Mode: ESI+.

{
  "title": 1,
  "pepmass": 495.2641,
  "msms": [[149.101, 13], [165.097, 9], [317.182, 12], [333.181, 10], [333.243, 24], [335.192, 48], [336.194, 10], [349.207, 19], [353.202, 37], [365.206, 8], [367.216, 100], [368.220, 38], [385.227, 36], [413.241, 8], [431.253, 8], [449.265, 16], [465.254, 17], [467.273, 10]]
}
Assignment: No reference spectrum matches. No formula scored well. Mass differences fit CO to 467.273, CH2O to 465.254, C6H10O4 to 349.207. Retention 5.9 min.

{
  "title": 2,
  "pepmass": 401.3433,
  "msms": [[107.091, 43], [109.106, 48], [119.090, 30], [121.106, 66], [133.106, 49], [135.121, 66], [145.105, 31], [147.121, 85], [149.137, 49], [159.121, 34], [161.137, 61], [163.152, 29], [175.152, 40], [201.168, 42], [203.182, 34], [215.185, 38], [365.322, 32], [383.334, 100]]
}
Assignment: Composition C27H45O2+; not identified further. Some main peaks are unassigned, so the spectrum may be mixed. Retention 5.9 min.

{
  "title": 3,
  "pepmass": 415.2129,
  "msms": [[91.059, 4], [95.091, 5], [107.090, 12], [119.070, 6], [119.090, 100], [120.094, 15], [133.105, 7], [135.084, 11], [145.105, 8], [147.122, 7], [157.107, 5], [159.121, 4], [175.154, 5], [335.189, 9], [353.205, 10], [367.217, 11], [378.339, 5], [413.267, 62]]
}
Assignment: Ion formula probably C24H31O6+. Retention 5.9 min.

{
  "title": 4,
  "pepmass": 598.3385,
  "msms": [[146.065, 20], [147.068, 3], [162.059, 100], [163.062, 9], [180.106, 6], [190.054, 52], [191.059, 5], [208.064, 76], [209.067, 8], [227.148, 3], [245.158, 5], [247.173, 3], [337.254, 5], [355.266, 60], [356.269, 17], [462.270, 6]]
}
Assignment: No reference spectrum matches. Ranked ion formulas (unconfirmed): C31H52NO8S+, score 0.08. Retention 6.0 min.

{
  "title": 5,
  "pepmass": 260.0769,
  "msms": [[149.098, 3], [159.073, 4], [175.049, 6], [200.074, 5], [203.044, 19], [204.047, 4], [216.051, 15, "C12H10NOS+ loss of C2H4O"], [228.051, 6, "C13H10NOS+ loss of CH4O"], [230.030, 12, "C12H8NO2S+ loss of C2H6"], [245.054, 100], [246.057, 9], [247.051, 5], [260.078, 7, "C14H14NO2S+ precursor"]]
}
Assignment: Likely formula C14H13NO2S ([M+H]+, ion C14H14NO2S+). Confidence 0.87. Retention 6.0 min.

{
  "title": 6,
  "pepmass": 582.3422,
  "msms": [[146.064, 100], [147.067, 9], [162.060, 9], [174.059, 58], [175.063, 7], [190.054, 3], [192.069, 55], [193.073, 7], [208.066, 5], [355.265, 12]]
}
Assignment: Ion formula probably C34H48NO7+. This scan alone may not settle the call. Some main peaks are unassigned, so the spectrum may be mixed. Retention 6.0 min.

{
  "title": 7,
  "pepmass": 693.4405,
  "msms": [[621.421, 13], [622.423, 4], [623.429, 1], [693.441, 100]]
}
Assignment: Likely formula C33H66O13 ([M+Na]+, ion C33H66NaO13+). Another ion of the same compound would help confirm this. Confidence 0.88. Retention 6.0 min.

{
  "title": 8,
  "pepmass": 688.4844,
  "msms": [[103.080, 10], [117.095, 8], [131.075, 100], [132.079, 4], [175.136, 10], [189.116, 10], [233.179, 5], [247.156, 7, "C12H23O5+"], [357.282, 3], [621.423, 69, "C32H61O11+ loss of CH9NO2"], [622.418, 4, "C31H60NO11+ loss of C2H10O2"], [688.480, 3]]
}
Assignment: Ion formula probably C33H70NO13+. This scan alone may not settle the call. Confidence 0.86. Retention 6.1 min.

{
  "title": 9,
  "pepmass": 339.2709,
  "msms": [[107.091, 9], [133.106, 14], [145.108, 9], [147.120, 11], [149.101, 10], [159.123, 18], [161.135, 11], [185.135, 11, "C14H17+"], [187.152, 9], [199.150, 9, "C15H19+"], [200.204, 11], [213.167, 11, "C16H21+"], [227.183, 14, "C17H23+"], [241.201, 11], [265.202, 10], [321.260, 100, "C24H33+ loss of H2O"], [322.264, 15], [339.269, 59, "C24H35O+ precursor"]]
}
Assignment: Ion formula probably C24H35O+. Confidence 0.52. Retention 6.2 min.

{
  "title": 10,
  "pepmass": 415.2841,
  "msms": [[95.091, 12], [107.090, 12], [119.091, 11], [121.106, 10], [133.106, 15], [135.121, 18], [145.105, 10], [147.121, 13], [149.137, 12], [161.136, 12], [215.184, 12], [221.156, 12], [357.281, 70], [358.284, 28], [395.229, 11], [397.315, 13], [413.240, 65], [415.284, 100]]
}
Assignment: Composition C24H40NaO4+; not identified further. This scan alone may not settle the call. Retention 6.2 min.

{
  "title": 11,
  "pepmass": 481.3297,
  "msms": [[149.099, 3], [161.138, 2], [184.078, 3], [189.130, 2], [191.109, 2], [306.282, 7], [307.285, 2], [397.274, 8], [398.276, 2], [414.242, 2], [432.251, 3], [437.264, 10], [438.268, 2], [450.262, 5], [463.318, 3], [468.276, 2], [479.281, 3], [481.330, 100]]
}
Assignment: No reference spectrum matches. No formula scored well. Mass differences fit H2O to 463.318. Retention 6.3 min.

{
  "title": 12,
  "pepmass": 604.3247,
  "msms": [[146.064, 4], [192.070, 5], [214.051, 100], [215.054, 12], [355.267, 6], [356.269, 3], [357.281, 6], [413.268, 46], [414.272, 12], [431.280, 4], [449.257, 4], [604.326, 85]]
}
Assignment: Ion formula probably C34H47NNaO7+. Confidence 0.64. Retention 6.3 min.
Possible structures for C34H47NO7 [M+Na]+ (probability): CC(CCC(=O)O)C1CCC2C3C(O)CC4CC(OC(=O)CC5C(=O)Nc6ccccc65)CCC4(C)C3CC(O)C12C (in silico), p=0.23; something else, p=0.77

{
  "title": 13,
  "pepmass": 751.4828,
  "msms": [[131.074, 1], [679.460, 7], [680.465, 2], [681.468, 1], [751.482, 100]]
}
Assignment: Ion formula probably C36H72NaO14+. Another ion of the same compound would help confirm this. Confidence 0.79. Retention 6.3 min.

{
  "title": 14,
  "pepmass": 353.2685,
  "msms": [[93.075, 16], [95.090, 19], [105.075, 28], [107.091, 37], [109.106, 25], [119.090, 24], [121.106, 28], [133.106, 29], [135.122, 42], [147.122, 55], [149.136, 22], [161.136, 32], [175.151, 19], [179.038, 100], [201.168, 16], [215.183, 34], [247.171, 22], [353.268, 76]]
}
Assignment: Ion formula probably C21H37O4+. This scan alone may not settle the call. Some main peaks are unassigned, so the spectrum may be mixed. Retention 6.4 min.

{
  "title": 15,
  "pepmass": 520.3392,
  "msms": [[86.102, 4], [104.112, 17], [125.005, 4], [184.077, 100, "C12H10NO+"], [185.080, 7], [431.248, 8], [449.259, 18], [450.264, 4], [467.270, 8], [502.330, 4], [517.352, 4], [517.382, 3], [520.341, 20, "C26H51NO7P+ precursor"]]
}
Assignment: Likely formula C26H50NO7P ([M+H]+, ion C26H51NO7P+). Class: Glycerophospholipids. Confidence 0.94. Retention 6.4 min.

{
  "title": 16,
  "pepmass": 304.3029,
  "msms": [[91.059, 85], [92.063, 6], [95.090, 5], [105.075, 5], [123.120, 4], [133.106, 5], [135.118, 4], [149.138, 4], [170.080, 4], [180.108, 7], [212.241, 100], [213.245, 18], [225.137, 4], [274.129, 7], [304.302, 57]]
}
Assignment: Composition C21H38N+; not identified further. This scan alone may not settle the call. Retention 6.5 min.

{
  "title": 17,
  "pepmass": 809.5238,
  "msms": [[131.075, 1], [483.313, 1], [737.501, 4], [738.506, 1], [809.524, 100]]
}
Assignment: Likely formula C39H78O15 ([M+Na]+, ion C39H78NaO15+). Another ion of the same compound would help confirm this. Confidence 0.70. Retention 6.6 min.

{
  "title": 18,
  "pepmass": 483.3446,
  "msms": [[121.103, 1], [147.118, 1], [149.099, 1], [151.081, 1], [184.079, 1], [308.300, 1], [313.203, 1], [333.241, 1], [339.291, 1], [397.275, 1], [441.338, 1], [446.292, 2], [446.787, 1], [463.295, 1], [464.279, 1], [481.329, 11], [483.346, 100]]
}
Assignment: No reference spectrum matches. Ranked ion formulas (unconfirmed): C26H47N2O6+, score 0.34. Retention 6.7 min.

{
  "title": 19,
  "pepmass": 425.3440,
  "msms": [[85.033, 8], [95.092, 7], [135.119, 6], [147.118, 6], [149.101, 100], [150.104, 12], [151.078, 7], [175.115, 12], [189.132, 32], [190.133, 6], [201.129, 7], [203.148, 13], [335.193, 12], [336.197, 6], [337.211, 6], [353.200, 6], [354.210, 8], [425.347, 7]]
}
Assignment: Ion formula probably C29H45O2+. Some main peaks are unassigned, so the spectrum may be mixed. Retention 6.7 min.

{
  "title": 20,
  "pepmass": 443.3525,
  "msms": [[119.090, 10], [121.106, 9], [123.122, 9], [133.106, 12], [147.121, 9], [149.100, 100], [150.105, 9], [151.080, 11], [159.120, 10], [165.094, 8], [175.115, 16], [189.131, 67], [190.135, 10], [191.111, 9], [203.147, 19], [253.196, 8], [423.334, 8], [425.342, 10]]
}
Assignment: Composition C29H47O3+; not identified further. This scan alone may not settle the call. Some main peaks are unassigned, so the spectrum may be mixed. Retention 6.7 min.

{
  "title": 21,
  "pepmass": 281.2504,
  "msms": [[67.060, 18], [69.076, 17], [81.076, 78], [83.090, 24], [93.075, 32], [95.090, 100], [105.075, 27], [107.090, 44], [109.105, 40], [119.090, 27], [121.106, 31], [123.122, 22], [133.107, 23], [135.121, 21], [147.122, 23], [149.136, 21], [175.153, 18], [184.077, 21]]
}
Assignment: Ion formula probably C18H33O2+. This scan alone may not settle the call. Some main peaks are unassigned, so the spectrum may be mixed. Retention 6.8 min.

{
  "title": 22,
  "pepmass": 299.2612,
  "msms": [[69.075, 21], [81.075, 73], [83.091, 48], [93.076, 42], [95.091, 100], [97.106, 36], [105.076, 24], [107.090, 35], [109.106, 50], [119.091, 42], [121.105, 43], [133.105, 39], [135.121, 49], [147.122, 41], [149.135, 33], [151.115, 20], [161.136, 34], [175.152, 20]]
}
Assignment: Ion formula probably C18H35O3+. This scan alone may not settle the call. Some main peaks are unassigned, so the spectrum may be mixed. Retention 6.8 min.

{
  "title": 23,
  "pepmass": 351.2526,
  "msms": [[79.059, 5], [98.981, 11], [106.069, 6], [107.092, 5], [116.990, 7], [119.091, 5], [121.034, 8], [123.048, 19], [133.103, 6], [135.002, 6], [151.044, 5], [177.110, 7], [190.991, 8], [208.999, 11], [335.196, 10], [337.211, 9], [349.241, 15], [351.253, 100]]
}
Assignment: Ion formula probably C19H36NaO4+. Retention 6.8 min.

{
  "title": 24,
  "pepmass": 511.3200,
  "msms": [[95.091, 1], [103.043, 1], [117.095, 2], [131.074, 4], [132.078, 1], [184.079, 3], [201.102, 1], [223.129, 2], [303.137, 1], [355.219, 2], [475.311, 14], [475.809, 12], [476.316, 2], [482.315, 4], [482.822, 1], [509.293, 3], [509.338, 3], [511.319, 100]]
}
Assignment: Composition C26H49NaO6P+; not identified further. Another ion of the same compound would help confirm this. Retention 6.8 min.

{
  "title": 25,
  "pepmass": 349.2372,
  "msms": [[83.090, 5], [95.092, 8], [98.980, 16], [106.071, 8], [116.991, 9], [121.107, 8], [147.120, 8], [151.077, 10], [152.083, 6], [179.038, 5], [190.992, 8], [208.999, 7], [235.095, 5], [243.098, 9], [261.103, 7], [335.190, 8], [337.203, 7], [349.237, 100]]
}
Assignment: Ion formula probably C21H33O4+. This scan alone may not settle the call. Retention 6.9 min.

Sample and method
Source: Mus musculus
Mass spectrometer: impact
Preparation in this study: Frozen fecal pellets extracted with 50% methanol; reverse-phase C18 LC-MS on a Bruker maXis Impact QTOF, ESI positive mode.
Latitude and longitude as deposited: 32.84 N, 117.26 W
Time: day 90 post-infection
Health: Chagas disease (infected)
Material: feces
Infection phase: post
Treatment: Trypanosoma cruzi infection (CL+Luc)
Method: LC-MS C18 positive ESI, maXis Impact
Extract: 50% methanol
Tags: Chagas, fecal, Trypanosoma cruzi
